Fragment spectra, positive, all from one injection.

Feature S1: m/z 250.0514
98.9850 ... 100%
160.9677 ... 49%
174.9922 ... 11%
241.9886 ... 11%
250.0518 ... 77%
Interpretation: Reads as inorganic or metal-containing ion. RT 21.7 min.

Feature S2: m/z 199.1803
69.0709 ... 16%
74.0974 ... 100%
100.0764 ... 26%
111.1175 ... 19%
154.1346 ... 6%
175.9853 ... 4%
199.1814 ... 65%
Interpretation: By mass alone: 111.1175 C8H15+, 100.0764 C5H10NO+, 74.0974 C4H12N+, 69.0709 C5H9+. RT 22.1 min.

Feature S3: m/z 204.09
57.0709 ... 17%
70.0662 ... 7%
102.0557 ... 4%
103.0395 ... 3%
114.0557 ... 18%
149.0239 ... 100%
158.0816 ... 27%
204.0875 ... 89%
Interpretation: By mass alone: 70.0662 C4H8N+, 57.0709 C4H9+. RT 22.1 min.

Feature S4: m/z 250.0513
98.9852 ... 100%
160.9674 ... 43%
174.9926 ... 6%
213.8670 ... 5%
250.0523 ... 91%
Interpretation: Reads as inorganic or metal-containing ion. RT 21.9 min.

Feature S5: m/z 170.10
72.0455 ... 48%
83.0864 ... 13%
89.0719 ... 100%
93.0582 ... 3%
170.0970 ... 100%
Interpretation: By mass alone: 83.0864 C6H11+. RT 21.7 min.

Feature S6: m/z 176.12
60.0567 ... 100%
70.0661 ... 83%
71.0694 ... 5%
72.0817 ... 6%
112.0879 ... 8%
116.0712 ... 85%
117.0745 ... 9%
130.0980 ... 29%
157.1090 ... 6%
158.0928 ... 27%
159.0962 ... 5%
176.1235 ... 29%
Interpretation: By mass alone: 72.0817 C4H10N+, 70.0661 C4H8N+. Possible markers: 70.0661 (proline immonium). RT 22.3 min.

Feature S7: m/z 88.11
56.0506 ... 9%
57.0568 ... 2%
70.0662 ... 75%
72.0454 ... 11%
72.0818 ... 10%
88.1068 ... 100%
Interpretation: Unknown. RT 21.8 min.

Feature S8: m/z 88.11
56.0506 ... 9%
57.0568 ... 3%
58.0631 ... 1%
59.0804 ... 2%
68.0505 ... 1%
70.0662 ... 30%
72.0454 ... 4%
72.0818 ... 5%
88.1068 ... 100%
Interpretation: No confident match or formula. RT 22.0 min.

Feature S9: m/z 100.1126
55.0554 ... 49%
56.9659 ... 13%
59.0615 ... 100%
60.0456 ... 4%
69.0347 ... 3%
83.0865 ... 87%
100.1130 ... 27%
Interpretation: By mass alone: 83.0865 C6H11+. RT 21.7 min.

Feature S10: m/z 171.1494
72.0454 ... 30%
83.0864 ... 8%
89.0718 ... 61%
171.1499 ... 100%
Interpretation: By mass alone: 89.0718 C3H9N2O+, 83.0864 C6H11+, 72.0454 C3H6NO+. RT 21.7 min.

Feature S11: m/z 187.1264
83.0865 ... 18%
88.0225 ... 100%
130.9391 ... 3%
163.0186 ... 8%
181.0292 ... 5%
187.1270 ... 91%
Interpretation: By mass alone: 83.0865 C6H11+. RT 21.9 min.

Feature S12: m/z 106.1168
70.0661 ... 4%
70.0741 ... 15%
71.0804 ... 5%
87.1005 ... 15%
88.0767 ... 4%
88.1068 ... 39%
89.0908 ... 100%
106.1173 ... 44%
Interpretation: Not annotated. RT 22.0 min.

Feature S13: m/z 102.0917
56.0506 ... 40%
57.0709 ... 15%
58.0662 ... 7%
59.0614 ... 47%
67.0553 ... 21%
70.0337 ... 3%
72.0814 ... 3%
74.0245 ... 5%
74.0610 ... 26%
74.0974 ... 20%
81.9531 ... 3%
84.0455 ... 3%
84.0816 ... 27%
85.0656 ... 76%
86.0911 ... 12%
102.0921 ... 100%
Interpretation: By mass alone: 85.0656 C5H9O+, 84.0816 C5H10N+, 74.0974 C4H12N+, 74.0610 C3H8NO+, 59.0614 C2H7N2+, 58.0662 C3H8N+, 57.0709 C4H9+, 56.0506 C3H6N+. Possible markers: 84.0816 (lysine or pipecolate immonium). RT 22.2 min.

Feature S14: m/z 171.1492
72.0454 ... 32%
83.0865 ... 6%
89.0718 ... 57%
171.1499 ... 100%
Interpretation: By mass alone: 89.0718 C3H9N2O+, 83.0865 C6H11+, 72.0454 C3H6NO+. RT 21.9 min.

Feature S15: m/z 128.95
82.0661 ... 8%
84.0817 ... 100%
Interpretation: Unassigned. RT 22.2 min.

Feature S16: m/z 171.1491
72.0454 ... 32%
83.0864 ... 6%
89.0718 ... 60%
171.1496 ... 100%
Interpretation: By mass alone: 89.0718 C3H9N2O+, 83.0864 C6H11+, 72.0454 C3H6NO+. RT 22.2 min.

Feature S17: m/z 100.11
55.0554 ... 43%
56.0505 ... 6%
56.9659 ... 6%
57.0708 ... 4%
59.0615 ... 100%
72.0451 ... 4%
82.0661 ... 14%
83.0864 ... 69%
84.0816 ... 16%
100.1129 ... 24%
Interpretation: Unassigned. RT 22.2 min.

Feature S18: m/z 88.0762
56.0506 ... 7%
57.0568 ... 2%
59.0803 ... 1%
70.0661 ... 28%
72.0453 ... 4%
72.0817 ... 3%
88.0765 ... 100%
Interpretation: By mass alone: 72.0817 C4H10N+, 72.0453 C3H6NO+, 70.0661 C4H8N+, 56.0506 C3H6N+. Possible markers: 70.0661 (proline immonium). RT 22.1 min.

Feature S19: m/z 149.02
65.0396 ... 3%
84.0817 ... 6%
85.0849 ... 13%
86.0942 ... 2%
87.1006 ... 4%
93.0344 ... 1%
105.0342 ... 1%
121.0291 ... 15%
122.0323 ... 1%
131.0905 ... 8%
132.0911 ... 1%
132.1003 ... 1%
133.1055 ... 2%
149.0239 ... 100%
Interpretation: By mass alone: 65.0396 C5H5+. RT 21.9 min.

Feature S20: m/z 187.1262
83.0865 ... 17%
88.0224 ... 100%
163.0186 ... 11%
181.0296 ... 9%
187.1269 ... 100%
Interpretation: By mass alone: 83.0865 C6H11+. RT 22.2 min.

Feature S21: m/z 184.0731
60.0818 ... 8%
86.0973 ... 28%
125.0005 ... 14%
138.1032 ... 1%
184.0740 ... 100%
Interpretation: By mass alone: 86.0973 C5H12N+, 60.0818 C3H10N+. RT 22.3 min.

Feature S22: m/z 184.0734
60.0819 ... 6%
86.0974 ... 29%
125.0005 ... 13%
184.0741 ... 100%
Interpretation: By mass alone: 86.0974 C5H12N+. RT 21.9 min.

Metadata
MS platform: Q Exactive
Preparation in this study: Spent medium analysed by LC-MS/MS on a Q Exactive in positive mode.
Run type: medium control
Treatment: no bacteria (control)
Method: Q Exactive, positive mode, LC-MS/MS
Material: spent medium
Dataset: Avena isolates exudates uptake
Tags: Avena, isolates, exudates, uptake
